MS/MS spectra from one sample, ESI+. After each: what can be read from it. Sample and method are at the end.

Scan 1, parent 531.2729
119.0862 (62, C9H11+), 133.0652 (14, C9H9O+), 235.1481 (4, C18H19+), 237.1637 (1), 243.1011 (3, C15H15O3+), 261.1096 (1), 263.1284 (6, C15H19O4+), 279.1210 (1), 307.1155 (6), 397.2024 (11, C24H29O5+), 411.1799 (11, C24H27O6+), 531.2731 (100, C33H39O6+ (precursor))
ID: Ion formula probably C33H39O6+. Another ion of the same compound would help confirm this. Estimated probability 0.88. Eluted at 2.1 min.

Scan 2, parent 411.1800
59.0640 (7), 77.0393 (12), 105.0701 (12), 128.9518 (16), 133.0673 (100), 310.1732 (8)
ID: Low-mass fragments fit 105.0701 C8H9+, 77.0393 C6H5+. Eluted at 2.7 min.

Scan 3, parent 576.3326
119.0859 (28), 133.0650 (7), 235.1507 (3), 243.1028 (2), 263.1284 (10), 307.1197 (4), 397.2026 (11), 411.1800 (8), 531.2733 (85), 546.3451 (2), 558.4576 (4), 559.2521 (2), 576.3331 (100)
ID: Low-mass fragments fit 119.0859 C9H11+. Candidate ion formulas, none certain: C35H46NO6+ 0.28. Eluted at 2.4 min.

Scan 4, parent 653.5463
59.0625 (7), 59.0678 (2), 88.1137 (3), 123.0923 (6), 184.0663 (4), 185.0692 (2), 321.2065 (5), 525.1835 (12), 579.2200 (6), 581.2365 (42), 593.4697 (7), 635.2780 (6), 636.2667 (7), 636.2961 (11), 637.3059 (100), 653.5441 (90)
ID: Ion formula probably C38H73N2O6+. Another ion of the same compound would help confirm this. Some main peaks are unassigned, so the spectrum may be mixed. Eluted at 2.6 min.

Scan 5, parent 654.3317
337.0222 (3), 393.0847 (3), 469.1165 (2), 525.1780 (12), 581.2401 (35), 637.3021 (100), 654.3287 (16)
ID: Ion formula probably C33H54NO8P2+. Eluted at 2.7 min.

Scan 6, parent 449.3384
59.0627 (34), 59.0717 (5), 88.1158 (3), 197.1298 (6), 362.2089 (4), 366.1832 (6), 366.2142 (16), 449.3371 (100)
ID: Ion formula probably C26H45N2O4+. Another ion of the same compound would help confirm this. Eluted at 2.9 min.

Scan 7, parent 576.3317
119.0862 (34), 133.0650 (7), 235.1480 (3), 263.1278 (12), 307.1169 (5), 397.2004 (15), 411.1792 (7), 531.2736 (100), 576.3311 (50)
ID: Precursor loses C2H7N to 531.2736. Low-mass fragments fit 119.0862 C9H11+. Candidate ion formulas, none certain: C35H46NO6+ 0.25. Eluted at 2.8 min.

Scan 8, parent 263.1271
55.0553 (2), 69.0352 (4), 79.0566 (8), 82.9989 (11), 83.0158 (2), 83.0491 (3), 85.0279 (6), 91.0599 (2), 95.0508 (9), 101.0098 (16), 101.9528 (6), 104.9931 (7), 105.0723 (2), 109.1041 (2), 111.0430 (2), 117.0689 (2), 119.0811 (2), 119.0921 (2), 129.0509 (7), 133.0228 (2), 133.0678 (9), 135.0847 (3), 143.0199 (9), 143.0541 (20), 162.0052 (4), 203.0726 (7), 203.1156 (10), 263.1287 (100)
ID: Ion formula probably C15H19O4+. This scan alone may not settle the call. Eluted at 1.1 min.

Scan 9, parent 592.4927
171.1022 (3), 279.2305 (4, C18H31O2+), 291.2353 (2), 321.0264 (3), 377.0906 (16), 387.3635 (4), 389.3407 (3), 403.3574 (8, C27H47O2+), 433.1528 (33), 443.3500 (2), 461.3596 (5), 475.3748 (3), 521.4337 (7, C36H57O2+ loss of H9NO3), 533.2812 (3), 539.4444 (15, C36H59O3+ loss of 2 H2O + NH3), 557.4548 (79, C36H61O4+ loss of H2O + NH3), 575.2905 (5), 575.4643 (100, C36H63O5+ loss of NH3), 592.4883 (36, C36H66NO5+ (precursor))
ID: C36H66NO5+; most likely C36H62O5 as [M+NH4]+. No structure assigned. Estimated probability 0.85. Eluted at 2.8 min.

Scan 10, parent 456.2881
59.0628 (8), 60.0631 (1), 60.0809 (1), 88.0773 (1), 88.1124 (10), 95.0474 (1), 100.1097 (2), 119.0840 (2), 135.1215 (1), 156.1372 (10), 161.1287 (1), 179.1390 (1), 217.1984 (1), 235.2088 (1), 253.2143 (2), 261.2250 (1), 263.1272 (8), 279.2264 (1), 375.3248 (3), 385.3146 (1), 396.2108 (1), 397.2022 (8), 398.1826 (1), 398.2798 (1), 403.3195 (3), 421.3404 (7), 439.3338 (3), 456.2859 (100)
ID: Low-mass fragments fit 88.1124 C5H14N+, 60.0809 C3H10N+. Eluted at 1.1 min.

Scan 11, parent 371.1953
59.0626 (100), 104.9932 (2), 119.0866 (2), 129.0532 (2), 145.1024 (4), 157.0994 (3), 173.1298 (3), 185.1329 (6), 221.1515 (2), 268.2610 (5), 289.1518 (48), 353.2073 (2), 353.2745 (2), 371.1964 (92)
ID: Ion formula probably C21H27N2O4+. This scan alone may not settle the call. Some main peaks are unassigned, so the spectrum may be mixed. Eluted at 1.1 min.

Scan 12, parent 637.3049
337.0237 (6, C11H15O8P2+), 393.0864 (7, C15H23O8P2+), 469.1181 (4, C21H27O8P2+), 525.1801 (23, C25H35O8P2+), 581.2427 (66, C29H43O8P2+ loss of C4H8), 637.3036 (100, C33H51O8P2+ (precursor))
ID: Ion formula probably C33H51O8P2+. Another ion of the same compound would help confirm this. Estimated probability 0.76. Eluted at 2.5 min.

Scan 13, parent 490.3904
88.1151 (21), 100.1132 (35, C6H14N+), 109.1059 (2), 149.0268 (2), 255.1567 (3), 455.3167 (3), 455.3469 (9), 490.3899 (100, C30H52NO4+ (precursor))
ID: Ion formula probably C30H52NO4+. This scan alone may not settle the call. Estimated probability 0.78. Eluted at 2.8 min.

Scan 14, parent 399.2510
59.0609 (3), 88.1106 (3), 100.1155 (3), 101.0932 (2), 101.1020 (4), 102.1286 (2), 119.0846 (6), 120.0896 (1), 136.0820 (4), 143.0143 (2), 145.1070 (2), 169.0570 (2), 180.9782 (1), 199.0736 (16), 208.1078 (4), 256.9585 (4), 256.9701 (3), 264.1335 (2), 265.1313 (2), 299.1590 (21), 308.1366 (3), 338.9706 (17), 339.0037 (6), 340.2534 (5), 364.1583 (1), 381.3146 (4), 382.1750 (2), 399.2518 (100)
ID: Ion formula probably C18H40O7P+. Eluted at 1.3 min.

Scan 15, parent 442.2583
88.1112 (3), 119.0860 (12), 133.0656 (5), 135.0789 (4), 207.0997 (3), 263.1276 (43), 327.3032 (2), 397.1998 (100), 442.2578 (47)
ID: Precursor loses C2H7N to 397.1998. Low-mass fragments fit 119.0860 C9H11+. Eluted at 1.1 min.

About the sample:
Source: Homo sapiens
Material: plasma
Method: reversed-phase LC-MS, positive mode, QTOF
Treatment: rest
Clinical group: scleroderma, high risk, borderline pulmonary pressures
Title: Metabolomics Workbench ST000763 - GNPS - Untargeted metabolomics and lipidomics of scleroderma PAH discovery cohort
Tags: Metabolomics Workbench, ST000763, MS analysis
